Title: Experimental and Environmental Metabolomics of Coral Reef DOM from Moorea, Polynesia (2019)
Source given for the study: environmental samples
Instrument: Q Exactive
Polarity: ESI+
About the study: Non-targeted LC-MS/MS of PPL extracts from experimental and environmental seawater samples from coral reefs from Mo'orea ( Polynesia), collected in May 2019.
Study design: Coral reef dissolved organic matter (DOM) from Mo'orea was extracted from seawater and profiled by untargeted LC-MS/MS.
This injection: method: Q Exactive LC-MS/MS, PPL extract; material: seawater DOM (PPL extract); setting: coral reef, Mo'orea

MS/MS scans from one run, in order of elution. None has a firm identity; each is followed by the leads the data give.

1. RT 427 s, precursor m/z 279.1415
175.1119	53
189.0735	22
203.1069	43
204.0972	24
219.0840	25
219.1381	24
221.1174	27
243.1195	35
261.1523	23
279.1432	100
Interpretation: Tentative composition C16H23O2S+. This scan alone may not settle the call.
Assigned peaks: 175.1119 = C12H15O+; 189.0735 = C12H13S+; 203.1069 = C13H15O2+; 204.0972 = C13H16S+•; 219.0840 = C13H15OS+; 219.1381 = C14H19O2+; 279.1432 = precursor

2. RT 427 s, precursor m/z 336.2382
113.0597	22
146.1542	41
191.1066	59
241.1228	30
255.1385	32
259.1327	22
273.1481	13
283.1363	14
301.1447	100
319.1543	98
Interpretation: Tentative composition C16H34NO6+. This scan alone may not settle the call. Much of the strong signal is not assigned to this ion.

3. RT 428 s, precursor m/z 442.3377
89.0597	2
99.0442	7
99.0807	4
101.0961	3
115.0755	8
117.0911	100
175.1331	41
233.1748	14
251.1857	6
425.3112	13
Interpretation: Likely PPG (7), CC(O)COC(C)COC(C)COC(C)COC(C)COC(C)COC(C)CO (C21H44O8, [M+NH4]+). Class: Organooxygen compounds.
Chance of each structure for C21H44O8 [M+NH4]+: PPG (7), CC(O)COC(C)COC(C)COC(C)COC(C)COC(C)COC(C)CO: 0.75; CC(O)COCC(C)OCC(C)OCC(C)OCC(C)OCC(C)OCC(C)O: 0.04; something else: 0.21
Assigned peaks: 99.0442 = C5H7O2+; 99.0807 = C6H11O+; 115.0755 = C6H11O2+; 117.0911 = C6H13O2+; 175.1331 = C9H19O3+; 233.1748 = C12H25O4+; 251.1857 = C12H27O5+; 425.3112 = C21H45O8+
